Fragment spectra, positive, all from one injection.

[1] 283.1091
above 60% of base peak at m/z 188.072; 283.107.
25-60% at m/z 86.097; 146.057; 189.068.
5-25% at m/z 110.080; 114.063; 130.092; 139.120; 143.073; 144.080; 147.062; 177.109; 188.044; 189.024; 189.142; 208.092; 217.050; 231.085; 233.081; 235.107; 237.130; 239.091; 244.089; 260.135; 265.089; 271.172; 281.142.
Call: Neutral losses: CH4S to 235.107. Small ions: 144.080 C10H10N+, 86.097 C5H12N+. Often a marker: 86.097 (leucine or isoleucine immonium); isomers are possible. No formula scored well. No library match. Retention 1.9 min.

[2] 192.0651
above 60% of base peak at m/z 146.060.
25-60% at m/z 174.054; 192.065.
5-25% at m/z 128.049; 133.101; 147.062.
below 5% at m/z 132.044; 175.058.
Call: [M+H]+ of C10H9NO3; best candidate, uncertain: (2-oxo-2,3-dihydro-1H-indol-3-yl)acetic acid, O=C(O)CC1C(O)=Nc2ccccc21. Confidence 0.54. Retention 2.0 min.
Chance of each structure for C10H9NO3 [M+H]+: (2-oxo-2,3-dihydro-1H-indol-3-yl)acetic acid, O=C(O)CC1C(O)=Nc2ccccc21 54%; 4-hydroxy-1,2-dihydroquinoline-2-carboxylic acid, O=C(O)C1C=C(O)c2ccccc2N1 3%; none of these 43%
Peaks: 128.049 C9H6N+ (loss of CH2O2 + H2O); 146.060 C9H8NO+ (loss of CH2O2); 174.054 C10H8NO2+ (loss of H2O); 192.065 C10H10NO3+ precursor

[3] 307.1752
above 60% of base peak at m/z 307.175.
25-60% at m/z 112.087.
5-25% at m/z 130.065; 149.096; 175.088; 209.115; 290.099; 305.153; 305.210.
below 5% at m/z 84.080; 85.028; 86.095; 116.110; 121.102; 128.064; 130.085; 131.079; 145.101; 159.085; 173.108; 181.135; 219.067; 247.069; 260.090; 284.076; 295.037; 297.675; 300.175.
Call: Small ions: 130.065 C9H8N+, 85.028 C4H5O2+, 84.080 C5H10N+. Often a marker: 130.065 (indole methylene); isomers are possible. No formula scored well. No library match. Retention 1.8 min.

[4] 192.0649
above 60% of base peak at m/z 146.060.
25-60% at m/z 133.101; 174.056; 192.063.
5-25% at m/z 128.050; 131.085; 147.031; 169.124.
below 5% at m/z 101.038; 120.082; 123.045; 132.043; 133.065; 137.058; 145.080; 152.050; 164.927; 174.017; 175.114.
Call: Likely (2-oxo-2,3-dihydro-1H-indol-3-yl)acetic acid, O=C(O)CC1C(O)=Nc2ccccc21 (C10H9NO3, [M+H]+). Class: Indoles and derivatives. A better scan would help confirm this. Confidence 0.73. Retention 2.1 min.
Chance of each structure for C10H9NO3 [M+H]+: (2-oxo-2,3-dihydro-1H-indol-3-yl)acetic acid, O=C(O)CC1C(O)=Nc2ccccc21 73%; 4-hydroxy-1,2-dihydroquinoline-2-carboxylic acid, O=C(O)C1C=C(O)c2ccccc2N1 3%; none of these 24%
Peaks: 146.060 C9H8NO+ (loss of CH2O2); 192.063 C10H10NO3+ precursor

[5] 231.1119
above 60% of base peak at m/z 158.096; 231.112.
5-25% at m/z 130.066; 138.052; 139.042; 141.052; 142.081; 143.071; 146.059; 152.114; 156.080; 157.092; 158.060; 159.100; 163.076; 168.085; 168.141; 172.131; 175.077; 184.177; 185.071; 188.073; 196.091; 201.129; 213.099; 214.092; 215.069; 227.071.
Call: C13H15N2O2+; most likely C13H14N2O2 as [M+H]+. No structure assigned. Confidence 0.77. Retention 1.8 min.
Chance of each structure for C13H14N2O2 [M+H]+: Tetrahydroharman-3-carboxylic acid, CC1NC(C(=O)O)Cc2c1[nH]c1ccccc21 31%; none of these 69%
Peaks: 146.059 C9H8NO+ (loss of C4H7NO); 156.080 C11H10N+ (loss of C2H5NO2); 158.060 C10H8NO+ (loss of C3H7NO); 158.096 C11H12N+ (loss of C2H3NO2); 163.076 C10H11O2+ (loss of C3H4N2); 185.071 C11H9N2O+ (loss of C2H6O); 231.112 C13H15N2O2+ precursor

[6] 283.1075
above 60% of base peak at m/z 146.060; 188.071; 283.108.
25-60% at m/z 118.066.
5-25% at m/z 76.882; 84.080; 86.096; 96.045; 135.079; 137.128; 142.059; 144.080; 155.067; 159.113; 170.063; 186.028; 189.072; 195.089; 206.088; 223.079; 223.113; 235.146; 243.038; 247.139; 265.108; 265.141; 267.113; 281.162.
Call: C16H15N2O3+; most likely C16H14N2O3 as [M+H]+. No structure assigned. Confidence 0.84. Retention 1.9 min.
Peaks: 96.045 C5H6NO+ (loss of C11H9NO2); 144.080 C10H10N+ (loss of C6H5NO3); 146.060 C9H8NO+ (loss of C7H7NO2); 188.071 C11H10NO2+ (loss of C5H5NO); 283.108 C16H15N2O3+ precursor

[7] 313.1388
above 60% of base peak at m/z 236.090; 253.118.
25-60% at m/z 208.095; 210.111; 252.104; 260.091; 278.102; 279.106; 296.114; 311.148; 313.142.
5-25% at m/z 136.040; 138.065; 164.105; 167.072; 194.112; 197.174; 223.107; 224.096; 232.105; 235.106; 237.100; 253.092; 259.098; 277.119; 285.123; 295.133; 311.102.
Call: Tentative composition C14H21N2O6+. A better scan would help confirm this. Retention 1.9 min.

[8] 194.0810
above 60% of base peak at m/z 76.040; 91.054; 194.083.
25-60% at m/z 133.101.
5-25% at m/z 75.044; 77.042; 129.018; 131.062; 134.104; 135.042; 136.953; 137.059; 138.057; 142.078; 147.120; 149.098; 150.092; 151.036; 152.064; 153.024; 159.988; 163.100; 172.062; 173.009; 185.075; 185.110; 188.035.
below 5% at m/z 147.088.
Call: Small ions: 150.092 C9H12NO+, 91.054 C7H7+, 76.040 C2H6NO2+, 75.044 C3H7O2+. Often a marker: 91.054 (benzyl or tropylium); isomers are possible. No formula scored well. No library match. Retention 1.9 min.

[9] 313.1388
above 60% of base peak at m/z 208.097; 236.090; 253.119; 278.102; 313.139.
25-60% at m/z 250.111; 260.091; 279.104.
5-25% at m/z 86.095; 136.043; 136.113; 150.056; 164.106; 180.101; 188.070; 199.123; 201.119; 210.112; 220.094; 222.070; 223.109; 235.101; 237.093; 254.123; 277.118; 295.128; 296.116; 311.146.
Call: Tentative composition C14H21N2O6+. Confidence 0.76. Retention 1.9 min.
Peaks: 164.106 C10H14NO+ (loss of C4H7NO5); 180.101 C10H14NO2+ (loss of C4H7NO4); 188.070 C11H10NO2+ (loss of C3H11NO4); 199.123 C13H15N2+ (loss of CH6O6); 208.097 C11H14NO3+ (loss of C3H7NO3); 210.112 C11H16NO3+ (loss of C3H5NO3); 253.119 C12H17N2O4+ (loss of C2H4O2); 260.091 C14H14NO4+ (loss of 2 H2O + NH3); 277.118 C14H17N2O4+ (loss of 2 H2O); 278.102 C14H16NO5+ (loss of H2O + NH3); 295.128 C14H19N2O5+ (loss of H2O); 313.139 C14H21N2O6+ precursor

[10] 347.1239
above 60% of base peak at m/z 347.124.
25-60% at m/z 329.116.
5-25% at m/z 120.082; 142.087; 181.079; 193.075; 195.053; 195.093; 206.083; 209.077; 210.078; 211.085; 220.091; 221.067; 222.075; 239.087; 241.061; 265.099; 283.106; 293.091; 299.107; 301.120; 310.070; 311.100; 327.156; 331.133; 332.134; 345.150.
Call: Tentative composition C17H19N2O6+. Retention 1.8 min.

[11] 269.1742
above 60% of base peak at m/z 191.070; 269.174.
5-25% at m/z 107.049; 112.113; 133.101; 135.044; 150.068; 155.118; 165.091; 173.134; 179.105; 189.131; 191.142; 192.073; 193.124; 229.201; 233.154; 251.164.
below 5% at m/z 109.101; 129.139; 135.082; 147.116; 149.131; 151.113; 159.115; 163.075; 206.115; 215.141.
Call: C15H25O4+; most likely C15H24O4 as [M+H]+. No structure assigned. Retention 2.0 min.

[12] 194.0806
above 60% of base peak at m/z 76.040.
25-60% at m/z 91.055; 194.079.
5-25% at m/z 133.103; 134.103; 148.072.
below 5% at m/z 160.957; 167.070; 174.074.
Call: [M+H]+ of C10H11NO3; best candidate, uncertain: Phenylacetylglycine, O=C(O)CNC(=O)Cc1ccccc1. Confidence 0.60. Retention 1.9 min.
Chance of each structure for C10H11NO3 [M+H]+: Phenylacetylglycine, O=C(O)CNC(=O)Cc1ccccc1 60%; N-(2-hydroxyacetyl)-2-phenylacetamide, O=C(CO)NC(=O)Cc1ccccc1 4%; none of these 36%
Peaks: 76.040 C2H6NO2+ (loss of C8H6O); 194.079 C10H12NO3+ precursor

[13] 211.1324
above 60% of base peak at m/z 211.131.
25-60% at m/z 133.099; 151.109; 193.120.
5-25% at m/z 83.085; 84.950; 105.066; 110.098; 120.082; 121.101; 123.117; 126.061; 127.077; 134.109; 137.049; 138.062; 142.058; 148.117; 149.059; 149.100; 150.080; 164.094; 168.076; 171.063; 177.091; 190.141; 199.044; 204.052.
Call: Small ions: 123.117 C9H15+, 121.101 C9H13+, 83.085 C6H11+. No formula scored well. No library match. Retention 2.1 min.

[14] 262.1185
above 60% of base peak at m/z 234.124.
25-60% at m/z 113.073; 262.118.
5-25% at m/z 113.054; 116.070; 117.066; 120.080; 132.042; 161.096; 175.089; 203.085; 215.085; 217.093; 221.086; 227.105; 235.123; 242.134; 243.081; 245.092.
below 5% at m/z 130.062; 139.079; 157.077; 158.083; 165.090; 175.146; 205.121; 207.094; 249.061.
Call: C13H16N3O3+; most likely C13H15N3O3 as [M+H]+. No structure assigned. Confidence 0.87. Retention 1.9 min.
Chance of each structure for C13H15N3O3 [M+H]+: Imazapyr, CC(C)C1(C)NC(c2ncccc2C(=O)O)=NC1=O 34%; none of these 66%
Peaks: 116.070 C5H10NO2+ (loss of C8H6N2O); 117.066 C4H9N2O2+ (loss of C9H7NO); 120.080 C8H10N+ (loss of C5H6N2O3); 161.096 C11H13O+ (loss of C2H3N3O2); 165.090 C10H13O2+ (loss of C3H3N3O); 234.124 C12H16N3O2+ (loss of CO); 245.092 C13H13N2O3+ (loss of NH3); 262.118 C13H16N3O3+ precursor

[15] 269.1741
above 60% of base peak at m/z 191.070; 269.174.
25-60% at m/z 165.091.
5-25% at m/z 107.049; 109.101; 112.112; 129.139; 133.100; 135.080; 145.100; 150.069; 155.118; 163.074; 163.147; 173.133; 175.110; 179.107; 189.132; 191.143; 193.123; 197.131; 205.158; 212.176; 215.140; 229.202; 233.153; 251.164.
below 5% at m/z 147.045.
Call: C15H25O4+; most likely C15H24O4 as [M+H]+. No structure assigned. Retention 2.0 min.

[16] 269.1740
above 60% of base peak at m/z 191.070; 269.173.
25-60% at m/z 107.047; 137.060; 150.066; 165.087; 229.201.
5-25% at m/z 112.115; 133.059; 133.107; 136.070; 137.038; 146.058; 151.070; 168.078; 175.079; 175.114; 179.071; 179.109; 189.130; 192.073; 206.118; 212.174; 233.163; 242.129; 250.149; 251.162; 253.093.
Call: Tentative composition C15H25O4+. Some main peaks are unassigned, so the spectrum may be mixed. Retention 2.0 min.

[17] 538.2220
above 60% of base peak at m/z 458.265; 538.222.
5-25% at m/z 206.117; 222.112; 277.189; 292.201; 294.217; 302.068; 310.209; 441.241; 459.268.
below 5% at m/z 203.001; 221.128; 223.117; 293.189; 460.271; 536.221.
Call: C25H36N3O8S+; most likely C25H35N3O8S as [M+H]+. No structure assigned. Confidence 0.85. Retention 2.1 min.
Peaks: 206.117 C12H16NO2+; 222.112 C12H16NO3+; 292.201 C16H26N3O2+; 294.217 C16H28N3O2+; 302.068 C12H16NO6S+; 458.265 C25H36N3O5+ (loss of SO3); 538.222 C25H36N3O8S+ precursor

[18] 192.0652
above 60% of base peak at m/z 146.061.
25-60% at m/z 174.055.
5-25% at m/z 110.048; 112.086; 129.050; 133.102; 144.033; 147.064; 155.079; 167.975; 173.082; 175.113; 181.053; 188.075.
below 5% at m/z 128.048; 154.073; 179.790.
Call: C10H10NO3+; most likely C10H9NO3 as [M+H]+. No structure assigned. A better scan would help confirm this. Confidence 0.93. Retention 2.1 min.
Chance of each structure for C10H9NO3 [M+H]+: (2-oxo-2,3-dihydro-1H-indol-3-yl)acetic acid, O=C(O)CC1C(O)=Nc2ccccc21 35%; none of these 65%
Peaks: 146.061 C9H8NO+ (loss of CH2O2); 174.055 C10H8NO2+ (loss of H2O)

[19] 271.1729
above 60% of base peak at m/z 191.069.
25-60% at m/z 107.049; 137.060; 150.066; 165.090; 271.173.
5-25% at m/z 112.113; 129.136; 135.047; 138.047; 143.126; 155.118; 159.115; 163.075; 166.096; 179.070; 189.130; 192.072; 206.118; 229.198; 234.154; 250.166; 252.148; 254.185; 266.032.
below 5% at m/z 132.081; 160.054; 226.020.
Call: No formula scored well. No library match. Retention 2.0 min.

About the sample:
Source: Mus musculus
Instrument: maXis
Treatment: poly I:C, Streptococcus
Material: feces
Dataset: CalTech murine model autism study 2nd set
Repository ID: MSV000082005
